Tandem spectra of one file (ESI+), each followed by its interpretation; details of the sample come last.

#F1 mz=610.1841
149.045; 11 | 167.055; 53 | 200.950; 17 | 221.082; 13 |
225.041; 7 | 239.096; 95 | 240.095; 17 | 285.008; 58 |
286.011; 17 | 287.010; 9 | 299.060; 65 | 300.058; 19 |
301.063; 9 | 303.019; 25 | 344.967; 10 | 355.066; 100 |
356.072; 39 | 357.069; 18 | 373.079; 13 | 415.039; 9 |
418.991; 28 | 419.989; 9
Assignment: Likely siloxane background ion. A better scan would help confirm this. Estimated probability 0.87. Elutes at 590 s.

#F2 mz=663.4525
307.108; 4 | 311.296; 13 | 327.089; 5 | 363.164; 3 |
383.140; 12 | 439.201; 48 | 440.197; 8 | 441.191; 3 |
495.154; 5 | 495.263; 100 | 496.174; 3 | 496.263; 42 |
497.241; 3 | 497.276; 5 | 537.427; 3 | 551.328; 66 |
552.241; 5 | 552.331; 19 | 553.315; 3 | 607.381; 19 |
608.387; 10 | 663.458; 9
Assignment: Likely Tris(2,4-di-tert-butylphenyl)phosphate, CC(C)(C)c1ccc(OP(=O)(Oc2ccc(C(C)(C)C)cc2C(C)(C)C)Oc2ccc(C(C)(C)C)cc2C(C)(C)C)c(C(C)(C)C)c1 (C42H63O4P, [M+H]+). Likely class: Organic phosphoric acids and derivatives. Estimated probability 0.83. Elutes at 595 s.
Chance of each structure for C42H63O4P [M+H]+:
- Tris(2,4-di-tert-butylphenyl)phosphate, CC(C)(C)c1ccc(OP(=O)(Oc2ccc(C(C)(C)C)cc2C(C)(C)C)Oc2ccc(C(C)(C)C)cc2C(C)(C)C)c(C(C)(C)C)c1: 0.83
- not listed: 0.17
Peak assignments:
- 383.140: C22H24O4P+
- 439.201: C26H32O4P+
- 495.263: C30H40O4P+ (loss of C12H24)
- 497.276: C30H42O4P+ (loss of C12H22)
- 551.328: C34H48O4P+ (loss of C8H16)
- 663.458: precursor

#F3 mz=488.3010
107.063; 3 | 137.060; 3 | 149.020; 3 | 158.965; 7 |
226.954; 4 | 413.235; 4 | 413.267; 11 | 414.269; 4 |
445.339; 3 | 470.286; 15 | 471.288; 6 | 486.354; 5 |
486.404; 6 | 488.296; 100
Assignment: Best ion formula, uncertain: C26H43NNaO6+. Elutes at 509 s.

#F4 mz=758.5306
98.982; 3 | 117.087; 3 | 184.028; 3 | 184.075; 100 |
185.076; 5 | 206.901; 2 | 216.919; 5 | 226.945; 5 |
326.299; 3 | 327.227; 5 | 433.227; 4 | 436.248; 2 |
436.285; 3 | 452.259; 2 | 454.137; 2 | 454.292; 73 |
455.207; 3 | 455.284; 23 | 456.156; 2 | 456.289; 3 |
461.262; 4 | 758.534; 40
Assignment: Best ion formula, uncertain: C41H77NO9P+. Likely class: Glycerophospholipids. A better scan would help confirm this. Estimated probability 0.83. Elutes at 519 s.
Peak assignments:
- 454.292: C21H45NO7P+
- 461.262: C23H42O7P+
- 758.534: precursor

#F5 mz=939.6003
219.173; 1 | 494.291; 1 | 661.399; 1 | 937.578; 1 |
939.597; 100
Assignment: Tentatively CC(C)(C)c1cc(CCC(=O)OCC(CO)(COC(=O)CCc2cc(C(C)(C)C)c(O)c(C(C)(C)C)c2)COC(=O)CCc2cc(C(C)(C)C)c(O)c(C(C)(C)C)c2)cc(C(C)(C)C)c1O (C56H84O10, [M+Na]+). Estimated probability 0.59. Elutes at 520 s.
Chance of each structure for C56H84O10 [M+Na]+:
- CC(C)(C)c1cc(CCC(=O)OCC(CO)(COC(=O)CCc2cc(C(C)(C)C)c(O)c(C(C)(C)C)c2)COC(=O)CCc2cc(C(C)(C)C)c(O)c(C(C)(C)C)c2)cc(C(C)(C)C)c1O: 0.59
- not listed: 0.41

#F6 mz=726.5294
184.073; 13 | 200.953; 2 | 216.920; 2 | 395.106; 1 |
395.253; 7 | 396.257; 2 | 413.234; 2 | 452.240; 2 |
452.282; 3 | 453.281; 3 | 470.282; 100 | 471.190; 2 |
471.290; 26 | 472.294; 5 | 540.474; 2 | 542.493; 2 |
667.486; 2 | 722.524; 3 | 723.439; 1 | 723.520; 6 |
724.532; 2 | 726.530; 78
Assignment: Best ion formula, uncertain: C42H73NNaO7+. Another ion of the same compound would help confirm this. Estimated probability 0.72. Elutes at 507 s.
Peak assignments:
- 184.073: C10H11NNaO+
- 470.282: C26H41NNaO5+
- 726.530: precursor

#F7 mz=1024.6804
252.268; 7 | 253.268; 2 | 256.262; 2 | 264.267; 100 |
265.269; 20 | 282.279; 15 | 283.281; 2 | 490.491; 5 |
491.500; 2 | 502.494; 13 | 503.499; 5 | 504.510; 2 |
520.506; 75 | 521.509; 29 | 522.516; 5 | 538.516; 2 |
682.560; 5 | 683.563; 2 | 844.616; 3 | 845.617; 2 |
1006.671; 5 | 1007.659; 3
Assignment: Likely formula C52H97NO18 ([M+H]+, ion C52H98NO18+). Likely class: Sphingolipids. Estimated probability 0.97. Elutes at 491 s.
Chance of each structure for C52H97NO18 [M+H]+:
- CCCCCCCCCCCCCC=CC(O)C(COC1OC(CO)C(OC2OC(CO)C(OC3OC(CO)C(O)C(O)C3O)C(O)C2O)C(O)C1O)NC(=O)CCCCCCCCCCCCCCC: 0.29
- iGb3Cer d18:1/16:0, CCCCCCCCCCCCCC=CC(O)C(COC1OC(CO)C(OC2OC(CO)C(O)C(OC3OC(CO)C(O)C(O)C3O)C2O)C(O)C1O)NC(=O)CCCCCCCCCCCCCCC: 0.09
- CCCCCCCCCCCCCC=CC(O)C(COC1OC(COC2OC(COC3OC(CO)C(O)C(O)C3O)C(O)C(O)C2O)C(O)C(O)C1O)NC(=O)CCCCCCCCCCCCCCC: 0.05
- not listed: 0.57
Peak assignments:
- 252.268: C17H34N+
- 264.267: C18H34N+
- 282.279: C18H36NO+
- 490.491: C33H64NO+
- 502.494: C34H64NO+
- 682.560: C40H76NO7+
- 1006.671: C52H96NO17+ (loss of H2O)

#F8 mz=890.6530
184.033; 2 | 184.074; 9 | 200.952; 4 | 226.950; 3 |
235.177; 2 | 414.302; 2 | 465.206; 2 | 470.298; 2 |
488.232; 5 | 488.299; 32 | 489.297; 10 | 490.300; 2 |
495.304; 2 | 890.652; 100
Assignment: Best ion formula, uncertain: C52H93NO8P+. A better scan would help confirm this. Elutes at 500 s.

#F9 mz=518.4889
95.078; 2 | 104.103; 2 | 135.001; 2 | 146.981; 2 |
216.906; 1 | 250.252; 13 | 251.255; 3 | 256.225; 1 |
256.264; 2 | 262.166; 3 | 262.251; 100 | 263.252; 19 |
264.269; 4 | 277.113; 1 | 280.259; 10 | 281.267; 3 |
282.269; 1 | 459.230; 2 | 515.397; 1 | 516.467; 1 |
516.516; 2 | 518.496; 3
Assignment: Tentatively the lipid Cer 34:2;O2 (C34H65NO3, [M+H-H2O]+). A better scan would help confirm this. Estimated probability 0.57. Elutes at 542 s.
Peak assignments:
- 250.252: C17H32N+
- 262.251: C18H32N+
- 518.496: precursor

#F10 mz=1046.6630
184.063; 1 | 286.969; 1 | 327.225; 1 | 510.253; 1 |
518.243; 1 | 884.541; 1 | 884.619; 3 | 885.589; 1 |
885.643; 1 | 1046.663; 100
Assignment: Tentatively CCCCCCCCCCCCCCCCCCCCCCCC=CC(O)C(COC1OC(CO)C(OC2OC(CO)C(OC3OC(CO)C(O)C(O)C3O)C(O)C2O)C(O)C1O)NC(=O)CCCCC or a related isomer (C52H97NO18, [M+Na]+). Likely class: Sphingolipids. Another ion of the same compound would help confirm this. Estimated probability 0.52. Elutes at 491 s.
Peak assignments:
- 327.225: C20H32NaO2+
- 884.541: C44H79NNaO15+ (loss of C8H18O3)
- 1046.663: precursor

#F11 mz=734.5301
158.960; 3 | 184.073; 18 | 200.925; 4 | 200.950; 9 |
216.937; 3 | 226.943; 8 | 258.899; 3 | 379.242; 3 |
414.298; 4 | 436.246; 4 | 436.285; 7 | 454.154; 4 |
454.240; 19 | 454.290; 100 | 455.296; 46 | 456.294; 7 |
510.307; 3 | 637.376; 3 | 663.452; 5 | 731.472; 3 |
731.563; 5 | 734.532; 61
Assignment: Tentatively CCCCCC=CCC=CCCCCCCCC(=O)OC1CCC2(C)C(CCC3C2CC(O)C2(C)C(C(C)CCC(=O)NCC(=O)O)CCC32)C1 or a related isomer (C44H73NO6, [M+Na]+). Likely class: Steroids and steroid derivatives. A better scan would help confirm this. Estimated probability 0.64. Elutes at 527 s.
Chance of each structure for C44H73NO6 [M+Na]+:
- CCCCCC=CCC=CCCCCCCCC(=O)OC1CCC2(C)C(CCC3C2CC(O)C2(C)C(C(C)CCC(=O)NCC(=O)O)CCC32)C1: 0.64
- CCCCCC=CCC=CCCCCCCCC(=O)OC1CC2C(CCC3CC(O)CCC32C)C2CCC(C(C)CCC(=O)NCC(=O)O)C12C (in silico): 0.04
- not listed: 0.32
Peak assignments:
- 663.452: C40H64NaO6+ (loss of C4H9N)
- 734.532: precursor

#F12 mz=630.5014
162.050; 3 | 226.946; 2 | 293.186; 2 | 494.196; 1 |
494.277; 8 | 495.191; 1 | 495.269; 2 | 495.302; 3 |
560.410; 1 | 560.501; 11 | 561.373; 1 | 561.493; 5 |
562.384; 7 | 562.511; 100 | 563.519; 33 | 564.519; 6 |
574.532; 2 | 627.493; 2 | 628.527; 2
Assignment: Likely inorganic or metal-containing ion. Estimated probability 0.80. Elutes at 577 s.

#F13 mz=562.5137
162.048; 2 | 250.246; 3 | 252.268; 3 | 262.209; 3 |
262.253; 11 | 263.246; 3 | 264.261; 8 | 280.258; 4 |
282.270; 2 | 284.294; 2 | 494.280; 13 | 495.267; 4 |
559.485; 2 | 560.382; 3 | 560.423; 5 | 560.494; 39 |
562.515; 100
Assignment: Best ion formula, uncertain: C36H68NO3+. A better scan would help confirm this. Elutes at 575 s.

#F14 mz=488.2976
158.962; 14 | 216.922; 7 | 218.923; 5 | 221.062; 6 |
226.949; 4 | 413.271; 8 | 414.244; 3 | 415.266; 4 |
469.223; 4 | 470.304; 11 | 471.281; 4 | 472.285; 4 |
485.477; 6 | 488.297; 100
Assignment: Best ion formula, uncertain: C26H43NNaO6+. A better scan would help confirm this. Elutes at 546 s.

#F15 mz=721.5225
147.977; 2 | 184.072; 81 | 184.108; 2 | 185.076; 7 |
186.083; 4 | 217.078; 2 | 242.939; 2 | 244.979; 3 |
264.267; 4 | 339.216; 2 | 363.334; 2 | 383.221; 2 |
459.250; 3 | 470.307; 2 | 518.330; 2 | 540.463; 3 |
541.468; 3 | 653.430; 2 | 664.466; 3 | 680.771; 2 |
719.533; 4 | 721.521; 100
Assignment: Tentatively the lipid SM 36:6;O2 (C41H73N2O6P, [M+H]+). A better scan would help confirm this. Estimated probability 0.61. Elutes at 511 s.
Peak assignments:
- 184.072: C5H15NO4P+
- 264.267: C18H34N+
- 721.521: precursor

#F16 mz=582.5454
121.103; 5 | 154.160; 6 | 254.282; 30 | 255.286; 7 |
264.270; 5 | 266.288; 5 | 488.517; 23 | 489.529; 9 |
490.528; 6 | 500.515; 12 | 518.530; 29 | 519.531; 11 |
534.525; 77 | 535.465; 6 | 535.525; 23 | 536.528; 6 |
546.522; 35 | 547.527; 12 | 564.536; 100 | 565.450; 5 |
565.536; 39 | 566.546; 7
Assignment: Likely formula C36H71NO4 ([M+H]+, ion C36H72NO4+). A better scan would help confirm this. Estimated probability 0.92. Elutes at 524 s.
Peak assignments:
- 154.160: C10H20N+
- 254.282: C17H36N+
- 264.270: C18H34N+
- 488.517: C34H66N+ (loss of C2H6O4)
- 490.528: C34H68N+ (loss of C2H4O4)
- 500.515: C35H66N+ (loss of CH6O4)
- 518.530: C35H68NO+ (loss of CH2O2 + H2O)
- 534.525: C35H68NO2+ (loss of CH4O2)
- 546.522: C36H68NO2+ (loss of 2 H2O)
- 564.536: C36H70NO3+ (loss of H2O)

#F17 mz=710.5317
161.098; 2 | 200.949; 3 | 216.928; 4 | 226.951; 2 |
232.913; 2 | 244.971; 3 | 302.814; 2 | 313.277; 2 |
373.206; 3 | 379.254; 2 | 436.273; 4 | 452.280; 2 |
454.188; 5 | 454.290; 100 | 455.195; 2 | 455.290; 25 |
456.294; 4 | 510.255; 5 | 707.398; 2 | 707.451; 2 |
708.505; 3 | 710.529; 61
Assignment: Tentatively CCCCCCCCCCCCCCCC(=O)OC1CCC2(C)C(CCC3C2CC(O)C2(C)C(C(C)CCC(=O)NCC(=O)O)CCC32)C1 or a related isomer (C42H73NO6, [M+Na]+). Estimated probability 0.50. Elutes at 540 s.
Chance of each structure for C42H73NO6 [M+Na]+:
- CCCCCCCCCCCCCCCC(=O)OC1CCC2(C)C(CCC3C2CC(O)C2(C)C(C(C)CCC(=O)NCC(=O)O)CCC32)C1: 0.39
- CCCCCCCCCCCCCCCC(=O)OC1CC2C(CCC3CC(O)CCC32C)C2CCC(C(C)CCC(=O)NCC(=O)O)C12C (in silico): 0.04
- CCCCCCCCCCCCCCCC(=O)OC1CC2CC(O)CCC2(C)C2CCC3(C)C(C(C)CCC(=O)NCC(=O)O)CCC3C12 (in silico): 0.04
- not listed: 0.53
Peak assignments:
- 454.290: C26H41NNaO4+
- 710.529: precursor

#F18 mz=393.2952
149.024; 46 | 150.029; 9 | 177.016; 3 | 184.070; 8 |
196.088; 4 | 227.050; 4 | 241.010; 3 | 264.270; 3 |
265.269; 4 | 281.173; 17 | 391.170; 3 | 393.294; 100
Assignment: Best ion formula, uncertain: C22H42NaO4+. Elutes at 493 s.

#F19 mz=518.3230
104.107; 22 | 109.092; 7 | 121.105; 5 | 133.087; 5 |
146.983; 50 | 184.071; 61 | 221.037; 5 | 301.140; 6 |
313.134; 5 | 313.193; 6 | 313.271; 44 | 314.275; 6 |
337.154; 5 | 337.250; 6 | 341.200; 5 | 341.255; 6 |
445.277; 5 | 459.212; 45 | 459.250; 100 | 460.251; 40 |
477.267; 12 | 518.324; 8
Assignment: Tentatively the lipid LPC 16:0 (C24H50NO7P, [M+Na]+). Estimated probability 0.54. Elutes at 444 s.
Peak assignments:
- 104.107: C5H14NO+
- 301.140: C11H26O7P+
- 313.193: C15H31NaO3P+
- 313.271: C19H37O3+
- 459.250: C21H41NaO7P+ (loss of C3H9N)
- 518.324: precursor

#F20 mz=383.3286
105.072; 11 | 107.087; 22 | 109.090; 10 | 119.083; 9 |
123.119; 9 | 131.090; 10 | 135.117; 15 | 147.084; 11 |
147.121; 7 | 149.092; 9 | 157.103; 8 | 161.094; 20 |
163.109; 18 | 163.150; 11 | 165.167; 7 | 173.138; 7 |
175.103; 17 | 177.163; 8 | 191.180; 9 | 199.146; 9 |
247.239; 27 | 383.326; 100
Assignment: Best ion formula, uncertain: C27H43O+. Elutes at 547 s.

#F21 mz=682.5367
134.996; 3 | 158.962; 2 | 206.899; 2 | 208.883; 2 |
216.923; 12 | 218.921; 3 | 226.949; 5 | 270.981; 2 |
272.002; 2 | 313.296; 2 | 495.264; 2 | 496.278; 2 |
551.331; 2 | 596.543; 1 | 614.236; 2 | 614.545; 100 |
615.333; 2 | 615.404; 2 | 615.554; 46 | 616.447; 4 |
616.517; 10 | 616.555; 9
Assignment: Likely inorganic or metal-containing ion. Estimated probability 0.80. Elutes at 604 s.

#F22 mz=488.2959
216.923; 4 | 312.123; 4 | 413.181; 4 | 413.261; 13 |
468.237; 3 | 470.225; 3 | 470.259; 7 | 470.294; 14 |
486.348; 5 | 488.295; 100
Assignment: Best ion formula, uncertain: C26H43NNaO6+. Elutes at 503 s.

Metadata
Source given for the study: animalia
Acquired on: maXis
Preparation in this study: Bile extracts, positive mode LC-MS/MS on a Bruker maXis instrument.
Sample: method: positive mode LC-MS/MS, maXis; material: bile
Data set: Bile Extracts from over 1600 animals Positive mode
